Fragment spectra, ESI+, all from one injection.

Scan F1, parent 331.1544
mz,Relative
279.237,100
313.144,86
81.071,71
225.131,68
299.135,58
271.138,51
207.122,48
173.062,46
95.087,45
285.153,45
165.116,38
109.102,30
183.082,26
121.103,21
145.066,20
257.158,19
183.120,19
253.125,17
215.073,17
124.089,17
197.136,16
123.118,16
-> Mass differences fit H2O to 313.144. It comes off at 262 s.

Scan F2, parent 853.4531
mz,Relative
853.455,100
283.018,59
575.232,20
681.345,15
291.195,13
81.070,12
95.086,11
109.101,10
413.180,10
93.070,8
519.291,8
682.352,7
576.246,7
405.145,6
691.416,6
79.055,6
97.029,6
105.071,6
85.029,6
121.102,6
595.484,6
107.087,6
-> Ion C42H70NaO16+, likely [M+Na]+ of C42H70O16; structure open. This ion alone may not settle the call. It comes off at 314 s.
Peak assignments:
- m/z 79.055 C6H7+
- m/z 81.070 C6H9+
- m/z 85.029 C4H5O2+
- m/z 93.070 C7H9+
- m/z 95.086 C7H11+
- m/z 97.029 C5H5O2+
- m/z 105.071 C8H9+
- m/z 109.101 C8H13+
- m/z 519.291 C27H44NaO8+
- m/z 681.345 C33H54NaO13+
- m/z 682.352 C33H55NaO13+•
- m/z 853.455 C42H70NaO16+ (precursor)

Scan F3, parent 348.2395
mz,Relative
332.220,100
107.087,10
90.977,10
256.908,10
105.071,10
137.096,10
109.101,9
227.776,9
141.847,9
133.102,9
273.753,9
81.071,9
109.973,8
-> Low-mass fragments fit 137.096 C9H13O+, 133.102 C10H13+, 109.101 C8H13+. Candidate ion formulas, none certain: C17H34NO6+ 0.08. It comes off at 274 s.

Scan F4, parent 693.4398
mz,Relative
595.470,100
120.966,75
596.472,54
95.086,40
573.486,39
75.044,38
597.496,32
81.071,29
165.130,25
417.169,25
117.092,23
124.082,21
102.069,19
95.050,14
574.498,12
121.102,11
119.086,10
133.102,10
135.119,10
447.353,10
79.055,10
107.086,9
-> Low-mass fragments fit 119.086 C9H11+, 107.086 C8H11+, 95.086 C7H11+, 95.050 C6H7O+, 79.055 C6H7+, 75.044 C3H7O2+. It comes off at 384 s.

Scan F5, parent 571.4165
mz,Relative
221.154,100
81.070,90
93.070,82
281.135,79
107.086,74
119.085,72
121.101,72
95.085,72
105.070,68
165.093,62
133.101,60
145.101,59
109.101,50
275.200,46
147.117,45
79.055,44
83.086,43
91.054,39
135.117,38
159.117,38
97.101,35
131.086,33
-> Low-mass fragments fit 159.117 C12H15+, 147.117 C11H15+, 145.101 C11H13+, 135.117 C10H15+, 133.101 C10H13+, 131.086 C10H11+, 121.101 C9H13+, 119.085 C9H11+, 109.101 C8H13+, 107.086 C8H11+, 105.070 C8H9+, 97.101 C7H13+, 95.085 C7H11+, 93.070 C7H9+, 91.054 C7H7+, 83.086 C6H11+, 81.070 C6H9+, 79.055 C6H7+. Commonly read as 91.054 (benzyl or tropylium), though other structures fit. Candidate ion formulas, none certain: C39H55O3+ 0.27; C36H59O3S+ 0.14; C27H59N2O10+ 0.13. It comes off at 343 s.

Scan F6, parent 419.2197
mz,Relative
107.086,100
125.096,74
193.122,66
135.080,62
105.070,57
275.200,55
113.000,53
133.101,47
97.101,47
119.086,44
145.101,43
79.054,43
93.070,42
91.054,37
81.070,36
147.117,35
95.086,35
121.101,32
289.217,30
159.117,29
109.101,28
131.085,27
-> Low-mass fragments fit 159.117 C12H15+, 147.117 C11H15+, 145.101 C11H13+, 133.101 C10H13+, 131.085 C10H11+, 125.096 C8H13O+, 121.101 C9H13+, 119.086 C9H11+, 109.101 C8H13+, 107.086 C8H11+, 105.070 C8H9+, 97.101 C7H13+, 95.086 C7H11+, 93.070 C7H9+, 91.054 C7H7+, 81.070 C6H9+, 79.054 C6H7+. Commonly read as 91.054 (benzyl or tropylium), though other structures fit. Candidate ion formulas, none certain: C20H36O7P+ 0.34; C27H31O4+ 0.10. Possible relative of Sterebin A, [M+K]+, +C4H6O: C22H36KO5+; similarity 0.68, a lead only. It comes off at 292 s.

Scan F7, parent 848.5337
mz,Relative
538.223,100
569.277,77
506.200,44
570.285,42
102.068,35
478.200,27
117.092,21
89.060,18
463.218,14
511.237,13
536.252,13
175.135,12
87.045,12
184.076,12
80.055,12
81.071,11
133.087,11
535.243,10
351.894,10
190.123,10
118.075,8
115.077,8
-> Low-mass fragments fit 89.060 C4H9O2+, 87.045 C4H7O2+, 81.071 C6H9+. Commonly read as 89.060 (polyethylene glycol unit), though other structures fit. It comes off at 381 s.

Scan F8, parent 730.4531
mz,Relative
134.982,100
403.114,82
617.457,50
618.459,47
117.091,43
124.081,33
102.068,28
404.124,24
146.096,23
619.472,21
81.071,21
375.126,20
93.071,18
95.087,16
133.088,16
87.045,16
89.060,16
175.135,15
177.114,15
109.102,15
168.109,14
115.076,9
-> Low-mass fragments fit 146.096 C10H12N+, 117.091 C6H13O2+, 115.076 C6H11O2+, 89.060 C4H9O2+. Commonly read as 89.060 (polyethylene glycol unit), though other structures fit. It comes off at 368 s.

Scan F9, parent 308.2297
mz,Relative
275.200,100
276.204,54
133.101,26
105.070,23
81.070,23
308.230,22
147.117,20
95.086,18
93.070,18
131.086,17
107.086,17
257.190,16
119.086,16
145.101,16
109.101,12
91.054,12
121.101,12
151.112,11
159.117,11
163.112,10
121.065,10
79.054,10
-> Ion formula probably C19H31O3+. The selected precursor is its M+1 isotope peak. It comes off at 322 s.

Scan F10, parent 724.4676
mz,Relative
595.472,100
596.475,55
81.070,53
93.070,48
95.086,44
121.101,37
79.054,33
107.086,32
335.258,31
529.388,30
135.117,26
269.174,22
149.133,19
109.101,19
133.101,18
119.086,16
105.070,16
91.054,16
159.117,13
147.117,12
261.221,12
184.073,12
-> Low-mass fragments fit 159.117 C12H15+, 149.133 C11H17+, 147.117 C11H15+, 135.117 C10H15+, 133.101 C10H13+, 121.101 C9H13+, 119.086 C9H11+, 109.101 C8H13+, 107.086 C8H11+, 105.070 C8H9+, 95.086 C7H11+, 93.070 C7H9+, 91.054 C7H7+, 81.070 C6H9+, 79.054 C6H7+. Commonly read as 91.054 (benzyl or tropylium), though other structures fit. It comes off at 335 s.

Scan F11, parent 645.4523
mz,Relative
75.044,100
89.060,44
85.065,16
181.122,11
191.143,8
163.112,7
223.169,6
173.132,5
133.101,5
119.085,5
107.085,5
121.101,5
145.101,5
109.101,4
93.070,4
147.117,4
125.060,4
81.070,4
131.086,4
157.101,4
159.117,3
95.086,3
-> Candidate ion formulas, none certain: C42H61O5+ 0.72; C35H66O8P+ 0.09. If right, neutral C42H60O5, [M+H]+. Under C42H61O5+: assigned ions: 223.169 C14H23O2+, 191.143 C13H19O+, 181.122 C11H17O2+, 173.132 C13H17+, 163.112 C11H15O+, 145.101 C11H13+, 133.101 C10H13+, 121.101 C9H13+, 119.085 C9H11+, 109.101 C8H13+, 107.085 C8H11+, 93.070 C7H9+, 85.065 C5H9O+, 75.044 C3H7O2+. It comes off at 346 s.

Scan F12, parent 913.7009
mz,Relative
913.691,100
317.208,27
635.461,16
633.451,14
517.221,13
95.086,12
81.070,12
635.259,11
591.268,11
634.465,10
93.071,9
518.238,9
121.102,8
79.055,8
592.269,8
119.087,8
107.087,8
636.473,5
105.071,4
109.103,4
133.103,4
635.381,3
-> Low-mass fragments fit 95.086 C7H11+, 81.070 C6H9+. It comes off at 377 s.

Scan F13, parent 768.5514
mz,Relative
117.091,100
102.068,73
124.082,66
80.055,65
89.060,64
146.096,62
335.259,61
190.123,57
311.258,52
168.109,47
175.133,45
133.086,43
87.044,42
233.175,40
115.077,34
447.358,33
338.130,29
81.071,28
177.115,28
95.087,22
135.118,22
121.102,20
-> Low-mass fragments fit 146.096 C10H12N+, 133.086 C6H13O3+, 117.091 C6H13O2+, 89.060 C4H9O2+, 87.044 C4H7O2+. Commonly read as 133.086 (polyethylene glycol unit), 89.060 (polyethylene glycol unit), though other structures fit. It comes off at 387 s.

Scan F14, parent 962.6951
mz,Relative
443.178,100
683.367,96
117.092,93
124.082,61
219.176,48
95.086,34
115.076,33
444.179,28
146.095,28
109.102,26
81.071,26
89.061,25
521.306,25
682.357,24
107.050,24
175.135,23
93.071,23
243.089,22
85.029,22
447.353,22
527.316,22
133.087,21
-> Low-mass fragments fit 115.076 C6H11O2+, 109.102 C8H13+, 95.086 C7H11+, 93.071 C7H9+, 89.061 C4H9O2+, 81.071 C6H9+. Commonly read as 89.061 (polyethylene glycol unit), though other structures fit. It comes off at 363 s.

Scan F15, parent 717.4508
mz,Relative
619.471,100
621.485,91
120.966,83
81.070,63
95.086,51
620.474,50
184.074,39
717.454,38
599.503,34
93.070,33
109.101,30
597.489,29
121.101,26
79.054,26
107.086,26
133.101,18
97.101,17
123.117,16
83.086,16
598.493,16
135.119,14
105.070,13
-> Low-mass fragments fit 133.101 C10H13+, 123.117 C9H15+, 121.101 C9H13+, 109.101 C8H13+, 107.086 C8H11+, 105.070 C8H9+, 97.101 C7H13+, 95.086 C7H11+, 93.070 C7H9+, 83.086 C6H11+, 81.070 C6H9+, 79.054 C6H7+. It comes off at 324 s.

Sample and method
Organism: Zea mays with Bacillus subtilis
Mass spectrometer: Q-Exactive
Preparation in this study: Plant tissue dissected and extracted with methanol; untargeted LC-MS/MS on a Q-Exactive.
Treatment: Bacillus subtilis inoculation
Extract: methanol
Material: corn plant tissue
Dataset: Corn-Bacillus Interaction V
Tags: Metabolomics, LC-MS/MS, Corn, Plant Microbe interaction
